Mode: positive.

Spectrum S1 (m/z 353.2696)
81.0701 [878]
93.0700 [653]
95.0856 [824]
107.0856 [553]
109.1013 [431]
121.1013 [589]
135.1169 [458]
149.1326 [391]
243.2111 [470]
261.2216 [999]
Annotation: A weak lead: MG 18:3, C21H36O4, [M+H]+. Estimated probability 0.57. tR 5.5 min.
Fragment ions: 81.0701 C6H9+; 93.0700 C7H9+; 95.0856 C7H11+; 107.0856 C8H11+; 109.1013 C8H13+; 135.1169 C10H15+; 149.1326 C11H17+; 243.2111 C18H27+; 261.2216 C18H29O+ (C3H8O3 lost)

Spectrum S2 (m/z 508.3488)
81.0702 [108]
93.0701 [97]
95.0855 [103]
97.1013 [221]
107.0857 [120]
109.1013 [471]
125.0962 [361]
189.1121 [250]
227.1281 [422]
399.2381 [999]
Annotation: Best ion formula, uncertain: C25H50NO9+. Estimated probability 0.62. tR 5.5 min.
Fragment ions: 81.0702 C6H9+; 93.0701 C7H9+; 95.0855 C7H11+; 97.1013 C7H13+; 107.0857 C8H11+; 109.1013 C8H13+; 189.1121 C9H17O4+; 227.1281 C12H19O4+

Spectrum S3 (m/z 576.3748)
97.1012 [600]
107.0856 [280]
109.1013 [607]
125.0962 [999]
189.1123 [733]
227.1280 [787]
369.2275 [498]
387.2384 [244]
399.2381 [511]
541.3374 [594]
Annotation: Best ion formula, uncertain: C29H54NO10+. tR 5.5 min.
Fragment ions: 97.1012 C7H13+; 107.0856 C8H11+; 109.1013 C8H13+; 189.1123 C9H17O4+; 227.1280 C12H19O4+; 369.2275 C20H33O6+; 387.2384 C20H35O7+; 399.2381 C21H35O7+; 541.3374 C29H49O9+ (H2O + NH3 lost)

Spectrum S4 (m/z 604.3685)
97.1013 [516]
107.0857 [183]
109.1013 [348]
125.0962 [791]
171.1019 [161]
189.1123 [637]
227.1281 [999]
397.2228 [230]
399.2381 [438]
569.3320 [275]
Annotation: Best ion formula, uncertain: C30H54NO11+. tR 5.5 min.
Fragment ions: 97.1013 C7H13+; 107.0857 C8H11+; 109.1013 C8H13+; 171.1019 C9H15O3+; 189.1123 C9H17O4+; 227.1281 C12H19O4+; 397.2228 C21H33O7+; 399.2381 C21H35O7+; 569.3320 C30H49O10+ (H2O + NH3 lost)

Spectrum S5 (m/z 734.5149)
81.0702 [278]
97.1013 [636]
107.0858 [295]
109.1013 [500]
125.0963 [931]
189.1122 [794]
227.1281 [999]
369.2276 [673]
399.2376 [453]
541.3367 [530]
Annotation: By mass alone: 109.1013 C8H13+, 107.0858 C8H11+, 97.1013 C7H13+, 81.0702 C6H9+. No confident formula. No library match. tR 5.5 min.

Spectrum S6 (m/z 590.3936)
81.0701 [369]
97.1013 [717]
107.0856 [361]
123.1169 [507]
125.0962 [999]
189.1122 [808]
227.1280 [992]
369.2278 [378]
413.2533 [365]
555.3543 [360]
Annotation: Losses from the precursor: H2O + NH3 to 555.3543. By mass alone: 123.1169 C9H15+, 107.0856 C8H11+, 97.1013 C7H13+, 81.0701 C6H9+. Ranked ion formulas (unconfirmed): C30H56NO10+ 0.15. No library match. tR 5.5 min.

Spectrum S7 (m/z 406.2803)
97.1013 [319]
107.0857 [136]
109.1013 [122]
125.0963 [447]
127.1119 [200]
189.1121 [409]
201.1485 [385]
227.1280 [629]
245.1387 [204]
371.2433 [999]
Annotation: Best ion formula, uncertain: C20H40NO7+. tR 5.5 min.
Fragment ions: 97.1013 C7H13+; 107.0857 C8H11+; 109.1013 C8H13+; 127.1119 C8H15O+; 189.1121 C9H17O4+; 201.1485 C11H21O3+; 245.1387 C12H21O5+; 371.2433 C20H35O6+ (H2O + NH3 lost)

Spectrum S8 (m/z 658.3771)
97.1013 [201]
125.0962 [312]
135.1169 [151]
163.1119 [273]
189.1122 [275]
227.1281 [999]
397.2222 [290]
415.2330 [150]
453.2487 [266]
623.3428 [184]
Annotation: Best ion formula, uncertain: C33H56NO12+. This scan alone may not settle the call. Estimated probability 0.68. tR 5.6 min.
Fragment ions: 97.1013 C7H13+; 135.1169 C10H15+; 163.1119 C11H15O+; 189.1122 C9H17O4+; 227.1281 C12H19O4+; 397.2222 C21H33O7+; 415.2330 C21H35O8+; 453.2487 C24H37O8+; 623.3428 C33H51O11+ (H2O + NH3 lost)

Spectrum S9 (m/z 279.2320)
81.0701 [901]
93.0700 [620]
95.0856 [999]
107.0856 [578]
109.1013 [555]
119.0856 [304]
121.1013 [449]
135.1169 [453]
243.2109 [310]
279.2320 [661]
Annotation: The ion is C18H31O2+. Likely class: Fatty Acyls. Estimated probability 1.00. tR 5.6 min.
Fragment ions: 81.0701 C6H9+; 93.0700 C7H9+; 95.0856 C7H11+; 107.0856 C8H11+; 109.1013 C8H13+; 119.0856 C9H11+; 135.1169 C10H15+; 243.2109 C18H27+ (2 H2O lost); 279.2320 precursor

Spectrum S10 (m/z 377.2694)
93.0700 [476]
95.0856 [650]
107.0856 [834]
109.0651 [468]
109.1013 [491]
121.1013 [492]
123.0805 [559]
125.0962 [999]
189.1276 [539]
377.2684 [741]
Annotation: Best ion formula, uncertain: C23H37O4+. This scan alone may not settle the call. Estimated probability 0.80. tR 5.6 min.
Fragment ions: 93.0700 C7H9+; 95.0856 C7H11+; 107.0856 C8H11+; 109.0651 C7H9O+; 109.1013 C8H13+; 189.1276 C13H17O+; 377.2684 precursor

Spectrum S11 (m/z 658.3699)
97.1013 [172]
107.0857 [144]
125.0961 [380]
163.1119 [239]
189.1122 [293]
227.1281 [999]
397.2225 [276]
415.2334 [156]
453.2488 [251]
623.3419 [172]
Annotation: By mass alone: 107.0857 C8H11+, 97.1013 C7H13+. No confident formula. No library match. tR 5.6 min.

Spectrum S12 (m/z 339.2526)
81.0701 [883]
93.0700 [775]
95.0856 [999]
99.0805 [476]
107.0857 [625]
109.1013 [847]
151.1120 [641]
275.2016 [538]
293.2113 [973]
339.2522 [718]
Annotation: A weak lead: FA 18:3;O2 ethyl ester, C20H34O4, [M+H]+. Estimated probability 0.51. tR 5.6 min.
Fragment ions: 81.0701 C6H9+; 93.0700 C7H9+; 95.0856 C7H11+; 99.0805 C6H11O+; 107.0857 C8H11+; 109.1013 C8H13+; 151.1120 C10H15O+; 275.2016 C18H27O2+ (C2H8O2 lost); 293.2113 C18H29O3+ (C2H6O lost); 339.2522 precursor

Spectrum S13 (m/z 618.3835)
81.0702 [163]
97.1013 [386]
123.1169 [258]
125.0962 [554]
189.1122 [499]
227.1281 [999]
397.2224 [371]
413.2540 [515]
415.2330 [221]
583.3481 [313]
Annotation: Best ion formula, uncertain: C31H56NO11+. tR 5.6 min.
Fragment ions: 81.0702 C6H9+; 97.1013 C7H13+; 123.1169 C9H15+; 189.1122 C9H17O4+; 227.1281 C12H19O4+; 397.2224 C21H33O7+; 413.2540 C22H37O7+; 415.2330 C21H35O8+; 583.3481 C31H51O10+ (H2O + NH3 lost)

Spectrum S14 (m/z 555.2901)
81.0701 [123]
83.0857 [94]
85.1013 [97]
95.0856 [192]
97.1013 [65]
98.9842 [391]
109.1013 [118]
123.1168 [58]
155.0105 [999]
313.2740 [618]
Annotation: Probably LPI 16:0, C25H49O12P, as [M+H-H2O]+. Estimated probability 0.81. tR 5.6 min.
Fragment ions: 81.0701 C6H9+; 83.0857 C6H11+; 85.1013 C6H13+; 95.0856 C7H11+; 97.1013 C7H13+; 98.9842 H4O4P+; 109.1013 C8H13+; 123.1168 C9H15+; 155.0105 C3H8O5P+; 313.2740 C19H37O3+

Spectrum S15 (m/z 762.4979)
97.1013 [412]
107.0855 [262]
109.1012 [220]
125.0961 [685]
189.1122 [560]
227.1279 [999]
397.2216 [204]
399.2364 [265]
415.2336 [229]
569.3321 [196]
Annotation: C39H72NO13+; most likely C39H68O13 as [M+NH4]+. No structure assigned. Estimated probability 0.73. tR 5.6 min.
Fragment ions: 97.1013 C7H13+; 107.0855 C8H11+; 109.1012 C8H13+; 189.1122 C9H17O4+; 227.1279 C12H19O4+; 397.2216 C21H33O7+; 399.2364 C21H35O7+; 415.2336 C21H35O8+

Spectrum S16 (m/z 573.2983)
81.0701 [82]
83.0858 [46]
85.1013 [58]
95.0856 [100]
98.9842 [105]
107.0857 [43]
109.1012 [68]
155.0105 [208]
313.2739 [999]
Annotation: By mass alone: 109.1012 C8H13+, 95.0856 C7H11+, 85.1013 C6H13+, 81.0701 C6H9+. Ranked ion formulas (unconfirmed): C32H46O7P+ 0.37. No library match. tR 5.6 min.

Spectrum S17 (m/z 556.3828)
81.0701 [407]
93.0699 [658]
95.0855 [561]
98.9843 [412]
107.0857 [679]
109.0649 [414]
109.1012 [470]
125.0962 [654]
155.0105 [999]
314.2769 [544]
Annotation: Best ion formula, uncertain: C30H54NO8+. Another ion of the same compound would help confirm this. Estimated probability 0.63. tR 5.6 min.
Fragment ions: 81.0701 C6H9+; 93.0699 C7H9+; 95.0855 C7H11+; 107.0857 C8H11+; 109.0649 C7H9O+; 109.1012 C8H13+

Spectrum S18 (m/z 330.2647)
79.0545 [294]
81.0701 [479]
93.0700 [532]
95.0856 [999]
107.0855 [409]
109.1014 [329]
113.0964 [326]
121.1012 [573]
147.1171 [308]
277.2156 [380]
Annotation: Tentatively CCCCCC1OC1CC1OC1CCCCCCCC(=O)O or a related isomer (C18H32O4, [M+NH4]+). Estimated probability 0.51. tR 5.6 min.
Possible structures for C18H32O4 [M+NH4]+ (probability): CCCCCC1OC1CC1OC1CCCCCCCC(=O)O (0.41); other (0.59)
Fragment ions: 79.0545 C6H7+; 81.0701 C6H9+; 93.0700 C7H9+; 95.0856 C7H11+; 107.0855 C8H11+; 109.1014 C8H13+; 113.0964 C7H13O+; 277.2156 C18H29O2+ (2 H2O + NH3 lost)

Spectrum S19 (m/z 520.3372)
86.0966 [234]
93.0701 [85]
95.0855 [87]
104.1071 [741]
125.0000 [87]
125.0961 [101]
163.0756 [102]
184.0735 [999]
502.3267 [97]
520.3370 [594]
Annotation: By mass alone: 104.1071 C5H14NO+, 95.0855 C7H11+, 93.0701 C7H9+, 86.0966 C5H12N+. Possible markers: 104.1071 (choline). Ranked ion formulas (unconfirmed): C28H46N3O6+ 0.33. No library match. tR 5.7 min.

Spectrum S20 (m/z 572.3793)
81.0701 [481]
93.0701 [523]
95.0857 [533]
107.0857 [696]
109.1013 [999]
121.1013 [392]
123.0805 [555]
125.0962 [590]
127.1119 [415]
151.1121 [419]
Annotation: Ranked ion formulas (unconfirmed): C30H54NO9+ 0.71. Under C30H54NO9+: main product ions: 151.1121 C10H15O+, 127.1119 C8H15O+, 109.1013 C8H13+, 107.0857 C8H11+, 95.0857 C7H11+, 93.0701 C7H9+, 81.0701 C6H9+. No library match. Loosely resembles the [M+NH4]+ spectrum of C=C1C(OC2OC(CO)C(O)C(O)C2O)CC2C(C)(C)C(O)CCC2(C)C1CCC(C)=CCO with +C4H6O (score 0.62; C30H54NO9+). tR 5.7 min.

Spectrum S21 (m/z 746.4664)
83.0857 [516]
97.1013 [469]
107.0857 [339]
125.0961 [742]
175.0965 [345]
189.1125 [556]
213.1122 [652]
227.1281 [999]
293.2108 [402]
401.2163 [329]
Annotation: By mass alone: 107.0857 C8H11+, 97.1013 C7H13+, 83.0857 C6H11+. Ranked ion formulas (unconfirmed): C38H68NO13+ 0.11; C45H64NO8+ 0.08. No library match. tR 5.7 min.

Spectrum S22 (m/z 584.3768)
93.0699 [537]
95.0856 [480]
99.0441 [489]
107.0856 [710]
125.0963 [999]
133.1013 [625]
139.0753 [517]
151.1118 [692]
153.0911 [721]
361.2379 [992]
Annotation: By mass alone: 107.0856 C8H11+, 95.0856 C7H11+, 93.0699 C7H9+. Ranked ion formulas (unconfirmed): C38H50NO4+ 0.09. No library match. tR 5.7 min.

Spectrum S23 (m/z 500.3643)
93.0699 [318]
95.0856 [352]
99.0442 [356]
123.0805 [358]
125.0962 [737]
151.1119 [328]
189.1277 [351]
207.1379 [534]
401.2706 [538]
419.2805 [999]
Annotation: By mass alone: 151.1119 C10H15O+, 99.0442 C5H7O2+, 95.0856 C7H11+, 93.0699 C7H9+. No confident formula. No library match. tR 5.7 min.

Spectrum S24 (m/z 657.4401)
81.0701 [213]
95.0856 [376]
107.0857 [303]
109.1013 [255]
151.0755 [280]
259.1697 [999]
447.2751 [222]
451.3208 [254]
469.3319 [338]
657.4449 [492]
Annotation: By mass alone: 109.1013 C8H13+, 107.0857 C8H11+, 95.0856 C7H11+, 81.0701 C6H9+. Ranked ion formulas (unconfirmed): C39H61O8+ 0.14. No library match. tR 5.7 min.

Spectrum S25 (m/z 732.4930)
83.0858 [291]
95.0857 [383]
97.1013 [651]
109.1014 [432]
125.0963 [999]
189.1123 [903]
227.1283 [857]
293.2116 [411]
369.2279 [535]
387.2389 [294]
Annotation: By mass alone: 109.1014 C8H13+, 97.1013 C7H13+, 95.0857 C7H11+, 83.0858 C6H11+. Ranked ion formulas (unconfirmed): C38H70NO12+ 0.12. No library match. tR 5.7 min.

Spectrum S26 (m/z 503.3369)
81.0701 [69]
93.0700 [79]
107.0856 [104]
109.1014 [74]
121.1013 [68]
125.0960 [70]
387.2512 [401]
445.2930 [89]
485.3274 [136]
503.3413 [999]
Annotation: Losses from the precursor: H2O to 485.3274. By mass alone: 109.1014 C8H13+, 107.0856 C8H11+, 93.0700 C7H9+, 81.0701 C6H9+. No confident formula. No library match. tR 5.8 min.

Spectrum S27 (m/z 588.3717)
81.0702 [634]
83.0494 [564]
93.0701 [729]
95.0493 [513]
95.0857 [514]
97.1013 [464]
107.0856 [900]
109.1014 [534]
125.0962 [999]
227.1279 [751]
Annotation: C30H54NO10+; most likely C30H50O10 as [M+NH4]+. No structure assigned. Estimated probability 0.80. tR 5.8 min.
Fragment ions: 81.0702 C6H9+; 83.0494 C5H7O+; 93.0701 C7H9+; 95.0493 C6H7O+; 95.0857 C7H11+; 97.1013 C7H13+; 107.0856 C8H11+; 109.1014 C8H13+; 227.1279 C12H19O4+

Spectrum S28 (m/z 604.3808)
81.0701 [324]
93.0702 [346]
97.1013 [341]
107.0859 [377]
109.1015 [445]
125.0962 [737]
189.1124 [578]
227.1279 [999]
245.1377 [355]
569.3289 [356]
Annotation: By mass alone: 109.1015 C8H13+, 107.0859 C8H11+, 97.1013 C7H13+, 93.0702 C7H9+, 81.0701 C6H9+. No confident formula. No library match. tR 5.8 min.

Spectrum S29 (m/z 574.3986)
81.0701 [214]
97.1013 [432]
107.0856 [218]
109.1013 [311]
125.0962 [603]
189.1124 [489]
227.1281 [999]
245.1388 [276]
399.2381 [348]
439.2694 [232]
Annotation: By mass alone: 109.1013 C8H13+, 107.0856 C8H11+, 97.1013 C7H13+, 81.0701 C6H9+. Ranked ion formulas (unconfirmed): C30H56NO9+ 0.16. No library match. tR 5.8 min.

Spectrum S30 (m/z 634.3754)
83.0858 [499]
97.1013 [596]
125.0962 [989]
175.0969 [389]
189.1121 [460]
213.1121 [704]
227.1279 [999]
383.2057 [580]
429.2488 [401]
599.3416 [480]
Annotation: By mass alone: 97.1013 C7H13+, 83.0858 C6H11+. No confident formula. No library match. tR 5.8 min.

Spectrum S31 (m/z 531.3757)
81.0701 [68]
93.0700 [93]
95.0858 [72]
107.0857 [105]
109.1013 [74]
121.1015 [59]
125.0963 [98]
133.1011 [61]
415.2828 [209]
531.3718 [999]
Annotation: By mass alone: 109.1013 C8H13+, 107.0857 C8H11+, 95.0858 C7H11+, 93.0700 C7H9+, 81.0701 C6H9+. No confident formula. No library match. tR 5.8 min.

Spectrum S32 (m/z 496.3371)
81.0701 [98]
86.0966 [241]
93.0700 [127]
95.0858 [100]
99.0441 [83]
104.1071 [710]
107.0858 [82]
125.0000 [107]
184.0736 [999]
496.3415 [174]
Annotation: By mass alone: 107.0858 C8H11+, 104.1071 C5H14NO+, 95.0858 C7H11+, 93.0700 C7H9+, 86.0966 C5H12N+, 81.0701 C6H9+. Possible markers: 104.1071 (choline). No confident formula. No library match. tR 5.9 min.

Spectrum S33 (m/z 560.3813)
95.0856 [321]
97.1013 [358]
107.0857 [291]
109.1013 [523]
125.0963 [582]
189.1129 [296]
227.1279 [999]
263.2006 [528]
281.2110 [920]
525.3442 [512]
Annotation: Best ion formula, uncertain: C29H54NO9+. tR 5.9 min.
Fragment ions: 95.0856 C7H11+; 97.1013 C7H13+; 107.0857 C8H11+; 109.1013 C8H13+; 189.1129 C9H17O4+; 227.1279 C12H19O4+; 263.2006 C17H27O2+; 281.2110 C17H29O3+; 525.3442 C29H49O8+ (H2O + NH3 lost)

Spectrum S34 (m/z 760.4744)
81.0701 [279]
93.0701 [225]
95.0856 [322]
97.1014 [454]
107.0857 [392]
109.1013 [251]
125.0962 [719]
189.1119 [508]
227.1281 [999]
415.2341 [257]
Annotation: By mass alone: 109.1013 C8H13+, 107.0857 C8H11+, 97.1014 C7H13+, 95.0856 C7H11+, 93.0701 C7H9+, 81.0701 C6H9+. No confident formula. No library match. tR 5.9 min.

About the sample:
MS platform: Q Exactive
Run type: blank
Dataset: Homechem LCMS data
Tags: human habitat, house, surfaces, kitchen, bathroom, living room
